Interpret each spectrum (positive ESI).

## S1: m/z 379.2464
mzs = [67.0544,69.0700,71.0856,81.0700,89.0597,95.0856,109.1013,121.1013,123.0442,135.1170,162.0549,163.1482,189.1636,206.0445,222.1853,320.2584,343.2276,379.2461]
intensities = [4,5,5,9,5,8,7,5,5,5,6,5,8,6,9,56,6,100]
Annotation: Tentative composition C22H35O5+. This scan alone may not settle the call. RT = 390 s

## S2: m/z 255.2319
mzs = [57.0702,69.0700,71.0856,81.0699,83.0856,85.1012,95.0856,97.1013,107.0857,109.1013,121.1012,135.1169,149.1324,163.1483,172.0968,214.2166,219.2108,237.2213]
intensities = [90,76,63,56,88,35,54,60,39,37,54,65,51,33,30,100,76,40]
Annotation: Composition C16H31O2+; not identified further. RT = 394 s.
Assigned peaks: 237.2213 = C16H29O+; 219.2108 = C16H27+; 135.1169 = C10H15+; 121.1012 = C9H13+; 109.1013 = C8H13+; 107.0857 = C8H11+; 97.1013 = C7H13+; 95.0856 = C7H11+; 85.1012 = C6H13+; 83.0856 = C6H11+; 81.0699 = C6H9+; 71.0856 = C5H11+; 69.0700 = C5H9+; 57.0702 = C4H9+

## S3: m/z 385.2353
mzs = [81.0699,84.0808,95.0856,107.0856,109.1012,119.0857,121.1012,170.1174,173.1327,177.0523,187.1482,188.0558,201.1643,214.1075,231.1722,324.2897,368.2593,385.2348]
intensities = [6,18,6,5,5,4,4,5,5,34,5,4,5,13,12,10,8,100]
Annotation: By mass alone: 173.1327 C13H17+, 170.1174 C9H16NO2+, 121.1012 C9H13+, 119.0857 C9H11+, 109.1012 C8H13+, 107.0856 C8H11+, 95.0856 C7H11+, 84.0808 C5H10N+, 81.0699 C6H9+. RT = 383 s

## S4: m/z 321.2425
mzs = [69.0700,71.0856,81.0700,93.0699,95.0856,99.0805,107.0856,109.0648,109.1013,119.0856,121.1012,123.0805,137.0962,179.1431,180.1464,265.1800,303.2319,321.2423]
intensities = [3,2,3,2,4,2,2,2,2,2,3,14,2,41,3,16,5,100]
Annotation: Tentatively the lipid FA 20:4;O (C20H32O3, [M+H]+). RT = 394 s.
Assigned peaks: 321.2423 = C20H33O3+ (precursor); 303.2319 = C20H31O2+; 265.1800 = C16H25O3+; 179.1431 = C12H19O+; 137.0962 = C9H13O+; 123.0805 = C8H11O+; 121.1012 = C9H13+; 119.0856 = C9H11+; 109.1013 = C8H13+; 109.0648 = C7H9O+; 107.0856 = C8H11+; 99.0805 = C6H11O+; 95.0856 = C7H11+; 93.0699 = C7H9+; 81.0700 = C6H9+; 71.0856 = C5H11+; 69.0700 = C5H9+

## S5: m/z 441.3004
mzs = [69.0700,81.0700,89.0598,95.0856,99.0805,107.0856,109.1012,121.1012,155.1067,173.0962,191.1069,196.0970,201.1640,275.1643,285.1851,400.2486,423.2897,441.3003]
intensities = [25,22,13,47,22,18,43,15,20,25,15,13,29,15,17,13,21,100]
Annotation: C28H41O4+; most likely C28H40O4 as [M+H]+. No structure assigned. Likely class: Steroids and steroid derivatives. RT = 389 s.
Assigned peaks: 441.3003 = C28H41O4+ (precursor); 423.2897 = C28H39O3+; 285.1851 = C19H25O2+; 275.1643 = C17H23O3+; 201.1640 = C15H21+; 191.1069 = C12H15O2+; 173.0962 = C12H13O+; 155.1067 = C9H15O2+; 121.1012 = C9H13+; 109.1012 = C8H13+; 107.0856 = C8H11+; 99.0805 = C6H11O+; 95.0856 = C7H11+; 81.0700 = C6H9+; 69.0700 = C5H9+

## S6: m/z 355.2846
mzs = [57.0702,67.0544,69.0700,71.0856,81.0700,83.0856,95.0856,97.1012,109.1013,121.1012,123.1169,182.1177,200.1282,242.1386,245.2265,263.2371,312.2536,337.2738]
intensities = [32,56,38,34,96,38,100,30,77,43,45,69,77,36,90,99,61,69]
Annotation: C21H39O4+; most likely C21H38O4 as [M+H]+. No structure assigned. RT = 392 s.
Assigned peaks: 337.2738 = C21H37O3+; 263.2371 = C18H31O+; 245.2265 = C18H29+; 123.1169 = C9H15+; 121.1012 = C9H13+; 109.1013 = C8H13+; 97.1012 = C7H13+; 95.0856 = C7H11+; 83.0856 = C6H11+; 81.0700 = C6H9+; 71.0856 = C5H11+; 69.0700 = C5H9+; 67.0544 = C5H7+; 57.0702 = C4H9+

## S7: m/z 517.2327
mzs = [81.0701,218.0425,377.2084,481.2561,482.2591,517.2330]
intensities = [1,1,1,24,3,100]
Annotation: C27H39ClNaO6+; most likely C27H39ClO6 as [M+Na]+. No structure assigned. RT = 397 s.
Assigned peaks: 517.2330 = C27H39ClNaO6+ (precursor); 481.2561 = C27H38NaO6+

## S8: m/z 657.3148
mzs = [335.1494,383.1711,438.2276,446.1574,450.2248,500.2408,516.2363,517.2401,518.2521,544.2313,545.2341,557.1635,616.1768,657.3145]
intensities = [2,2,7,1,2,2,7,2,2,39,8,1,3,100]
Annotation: Tentative composition C36H46N2NaO8+. RT = 397 s.
Assigned peaks: 657.3145 = C36H46N2NaO8+ (precursor); 544.2313 = C30H35NNaO7+; 518.2521 = C29H37NNaO6+; 516.2363 = C29H35NNaO6+; 500.2408 = C29H35NNaO5+; 450.2248 = C25H33NNaO5+; 438.2276 = C26H32NO5+; 383.1711 = C19H27O8+; 335.1494 = C18H23O6+

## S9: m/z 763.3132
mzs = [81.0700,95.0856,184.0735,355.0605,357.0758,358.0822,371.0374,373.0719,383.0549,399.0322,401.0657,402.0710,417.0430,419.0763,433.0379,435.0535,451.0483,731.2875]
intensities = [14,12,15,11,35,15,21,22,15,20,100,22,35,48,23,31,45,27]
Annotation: Neutral losses: CH4O to 731.2875. By mass alone: 95.0856 C7H11+, 81.0700 C6H9+. RT = 389 s

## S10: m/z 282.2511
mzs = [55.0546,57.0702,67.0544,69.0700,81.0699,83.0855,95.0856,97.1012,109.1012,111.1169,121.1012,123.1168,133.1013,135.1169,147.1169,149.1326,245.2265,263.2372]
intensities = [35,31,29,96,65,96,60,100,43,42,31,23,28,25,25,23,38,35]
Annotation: Tentative composition C18H33O2+. What was isolated is the M+1 isotope of that ion. RT = 397 s

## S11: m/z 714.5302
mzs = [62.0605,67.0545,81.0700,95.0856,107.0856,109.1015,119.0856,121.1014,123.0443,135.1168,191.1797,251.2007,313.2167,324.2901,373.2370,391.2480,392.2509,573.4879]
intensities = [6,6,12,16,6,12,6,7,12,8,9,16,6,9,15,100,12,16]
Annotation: Formula candidates: C43H72NO7+ 0.81. Top candidate: [M+H]+ of C43H71NO7. Under C43H72NO7+: assigned ions: 573.4879 C37H65O4+, 391.2480 C23H35O5+, 373.2370 C23H33O4+, 324.2901 C20H38NO2+, 313.2167 C21H29O2+, 251.2007 C16H27O2+, 191.1797 C14H23+, 135.1168 C10H15+, 123.0443 C7H7O2+, 121.1014 C9H13+, 119.0856 C9H11+, 109.1015 C8H13+, 107.0856 C8H11+, 95.0856 C7H11+, 81.0700 C6H9+, 67.0545 C5H7+, 62.0605 C2H8NO+. RT = 395 s

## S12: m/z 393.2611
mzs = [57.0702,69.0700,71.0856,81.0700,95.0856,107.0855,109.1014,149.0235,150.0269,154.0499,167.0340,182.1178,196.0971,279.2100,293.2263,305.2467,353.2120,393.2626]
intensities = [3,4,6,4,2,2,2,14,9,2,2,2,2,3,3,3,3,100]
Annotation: Tentative composition C21H38NaO5+. This scan alone may not settle the call. RT = 389 s

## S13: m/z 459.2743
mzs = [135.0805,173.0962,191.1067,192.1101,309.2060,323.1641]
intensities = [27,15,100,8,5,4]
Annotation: Likely CCCCOCCOCC(O)COc1ccc(C(C)(C)c2ccc(OCC3CO3)cc2)cc1 (C27H38O6, [M+H]+). RT = 402 s.
Possible structures for C27H38O6 [M+H]+ (probability): 71% CCCCOCCOCC(O)COc1ccc(C(C)(C)c2ccc(OCC3CO3)cc2)cc1; 29% something else
Assigned peaks: 309.2060 = C18H29O4+; 191.1067 = C12H15O2+; 173.0962 = C12H13O+; 135.0805 = C9H11O+

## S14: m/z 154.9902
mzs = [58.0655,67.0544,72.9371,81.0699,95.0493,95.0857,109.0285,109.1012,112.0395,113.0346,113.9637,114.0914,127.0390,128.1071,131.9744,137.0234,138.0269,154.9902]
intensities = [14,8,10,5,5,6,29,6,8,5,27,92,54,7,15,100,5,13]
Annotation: Likely iron adduct ion: FeC4H7N2O+. This scan alone may not settle the call. RT = 403 s

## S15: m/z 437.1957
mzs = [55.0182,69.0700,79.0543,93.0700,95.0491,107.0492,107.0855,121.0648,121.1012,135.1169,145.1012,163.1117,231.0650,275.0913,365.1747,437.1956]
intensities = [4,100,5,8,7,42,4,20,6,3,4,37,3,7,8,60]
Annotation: Tentative composition C26H29O6+. RT = 385 s.
Assigned peaks: 437.1956 = C26H29O6+ (precursor); 365.1747 = C23H25O4+; 275.0913 = C15H15O5+; 163.1117 = C11H15O+; 145.1012 = C11H13+; 121.1012 = C9H13+; 121.0648 = C8H9O+; 107.0855 = C8H11+; 107.0492 = C7H7O+; 95.0491 = C6H7O+; 93.0700 = C7H9+; 79.0543 = C6H7+; 69.0700 = C5H9+

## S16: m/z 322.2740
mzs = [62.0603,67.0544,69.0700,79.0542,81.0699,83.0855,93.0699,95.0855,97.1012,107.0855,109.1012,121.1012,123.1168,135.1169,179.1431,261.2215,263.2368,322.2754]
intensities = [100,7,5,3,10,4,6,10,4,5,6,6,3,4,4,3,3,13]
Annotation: Tentatively the lipid NAE 18:3 (C20H35NO2, [M+H]+). RT = 402 s.
Assigned peaks: 322.2754 = C20H36NO2+ (precursor); 121.1012 = C9H13+; 109.1012 = C8H13+; 107.0855 = C8H11+; 95.0855 = C7H11+; 93.0699 = C7H9+; 83.0855 = C6H11+; 81.0699 = C6H9+; 69.0700 = C5H9+; 67.0544 = C5H7+; 62.0603 = C2H8NO+

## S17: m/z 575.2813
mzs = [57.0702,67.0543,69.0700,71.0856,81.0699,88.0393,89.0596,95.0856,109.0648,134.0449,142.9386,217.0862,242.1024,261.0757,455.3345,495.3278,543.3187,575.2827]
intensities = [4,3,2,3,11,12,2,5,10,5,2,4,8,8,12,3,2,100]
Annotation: By mass alone: 109.0648 C7H9O+, 95.0856 C7H11+, 89.0596 C4H9O2+, 88.0393 C3H6NO2+, 81.0699 C6H9+, 71.0856 C5H11+, 69.0700 C5H9+, 67.0543 C5H7+, 57.0702 C4H9+. RT = 400 s

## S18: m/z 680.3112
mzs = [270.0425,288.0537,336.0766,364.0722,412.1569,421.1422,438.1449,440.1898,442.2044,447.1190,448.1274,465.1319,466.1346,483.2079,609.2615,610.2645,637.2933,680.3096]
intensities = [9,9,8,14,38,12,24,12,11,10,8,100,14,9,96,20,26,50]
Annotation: No annotation. RT = 397 s

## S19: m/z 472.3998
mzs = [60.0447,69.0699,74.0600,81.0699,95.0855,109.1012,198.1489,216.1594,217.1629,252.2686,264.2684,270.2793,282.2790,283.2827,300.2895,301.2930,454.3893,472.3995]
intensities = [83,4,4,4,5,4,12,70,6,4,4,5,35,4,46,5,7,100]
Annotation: Tentatively the lipid Cer 27:1;O4 (C27H53NO5, [M+H]+). RT = 401 s.
Assigned peaks: 472.3995 = C27H54NO5+ (precursor); 454.3893 = C27H52NO4+; 300.2895 = C18H38NO2+; 282.2790 = C18H36NO+; 270.2793 = C17H36NO+; 264.2684 = C18H34N+; 252.2686 = C17H34N+; 216.1594 = C11H22NO3+; 198.1489 = C11H20NO2+; 109.1012 = C8H13+; 95.0855 = C7H11+; 81.0699 = C6H9+; 74.0600 = C3H8NO+; 69.0699 = C5H9+; 60.0447 = C2H6NO+

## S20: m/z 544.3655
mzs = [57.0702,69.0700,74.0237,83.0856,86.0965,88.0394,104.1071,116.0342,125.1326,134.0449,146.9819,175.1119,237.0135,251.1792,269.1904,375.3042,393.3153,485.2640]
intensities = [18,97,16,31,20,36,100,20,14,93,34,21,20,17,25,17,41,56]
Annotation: By mass alone: 125.1326 C9H17+, 116.0342 C4H6NO3+, 104.1071 C5H14NO+, 88.0394 C3H6NO2+, 86.0965 C5H12N+, 83.0856 C6H11+, 74.0237 C2H4NO2+, 69.0700 C5H9+, 57.0702 C4H9+. Formula candidates: C29H54NO6S+ 0.09. RT = 396 s

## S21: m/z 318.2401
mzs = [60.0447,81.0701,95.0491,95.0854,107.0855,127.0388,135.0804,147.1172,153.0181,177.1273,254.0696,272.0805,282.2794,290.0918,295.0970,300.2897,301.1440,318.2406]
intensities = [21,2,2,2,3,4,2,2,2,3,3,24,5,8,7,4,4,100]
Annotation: Composition C18H33NNaO2+; not identified further. This ion alone may not settle the call. RT = 384 s

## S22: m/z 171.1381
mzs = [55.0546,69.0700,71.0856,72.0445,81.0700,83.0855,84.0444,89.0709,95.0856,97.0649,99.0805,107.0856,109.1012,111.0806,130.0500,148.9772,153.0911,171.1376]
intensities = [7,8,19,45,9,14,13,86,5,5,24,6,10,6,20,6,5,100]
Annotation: C10H19O2+; most likely C10H18O2 as [M+H]+. No structure assigned. RT = 399 s

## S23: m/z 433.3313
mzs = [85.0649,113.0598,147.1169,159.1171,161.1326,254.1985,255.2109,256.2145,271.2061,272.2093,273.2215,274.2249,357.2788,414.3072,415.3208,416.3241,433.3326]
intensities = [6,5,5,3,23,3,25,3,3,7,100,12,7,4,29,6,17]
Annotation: [M+H]+ of C27H44O4; a weak lead is Barbourgenin, CC1C2C(CC3C4CCC5CC(O)CCC5(C)C4CCC32C)OC12CCC(CO)CO2 or something close to it. RT = 388 s.
Assigned peaks: 433.3326 = C27H45O4+ (precursor); 415.3208 = C27H43O3+; 357.2788 = C24H37O2+; 273.2215 = C19H29O+; 255.2109 = C19H27+; 161.1326 = C12H17+; 147.1169 = C11H15+; 113.0598 = C6H9O2+; 85.0649 = C5H9O+

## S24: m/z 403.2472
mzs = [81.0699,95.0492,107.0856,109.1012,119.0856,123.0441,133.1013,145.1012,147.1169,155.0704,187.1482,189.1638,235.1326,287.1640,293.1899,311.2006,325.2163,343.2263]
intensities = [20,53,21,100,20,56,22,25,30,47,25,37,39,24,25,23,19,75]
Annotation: C24H35O5+; most likely C24H34O5 as [M+H]+. No structure assigned. Likely class: Prenol lipids. RT = 391 s.
Assigned peaks: 343.2263 = C22H31O3+; 325.2163 = C22H29O2+; 311.2006 = C21H27O2+; 293.1899 = C21H25O+; 287.1640 = C18H23O3+; 235.1326 = C14H19O3+; 189.1638 = C14H21+; 187.1482 = C14H19+; 155.0704 = C8H11O3+; 147.1169 = C11H15+; 145.1012 = C11H13+; 133.1013 = C10H13+; 123.0441 = C7H7O2+; 119.0856 = C9H11+; 109.1012 = C8H13+; 107.0856 = C8H11+; 95.0492 = C6H7O+; 81.0699 = C6H9+

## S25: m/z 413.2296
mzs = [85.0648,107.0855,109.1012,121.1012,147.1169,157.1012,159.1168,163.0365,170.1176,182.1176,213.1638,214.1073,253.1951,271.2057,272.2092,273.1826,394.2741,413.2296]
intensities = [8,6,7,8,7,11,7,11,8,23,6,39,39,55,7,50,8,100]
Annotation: C23H34NaO5+; most likely C23H34O5 as [M+Na]+. No structure assigned. RT = 403 s.
Assigned peaks: 413.2296 = C23H34NaO5+ (precursor); 273.1826 = C16H26NaO2+; 271.2057 = C19H27O+; 253.1951 = C19H25+; 213.1638 = C16H21+; 163.0365 = C7H8NaO3+; 159.1168 = C12H15+; 157.1012 = C12H13+; 147.1169 = C11H15+; 121.1012 = C9H13+; 109.1012 = C8H13+; 107.0855 = C8H11+; 85.0648 = C5H9O+

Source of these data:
Source: Alternaria
Instrument: Q Exactive
Extract: ethyl acetate
Time: 3 weeks
Material: fungal culture extract
Method: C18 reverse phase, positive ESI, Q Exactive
Study: Chemical and Genetic Fungal Diversity
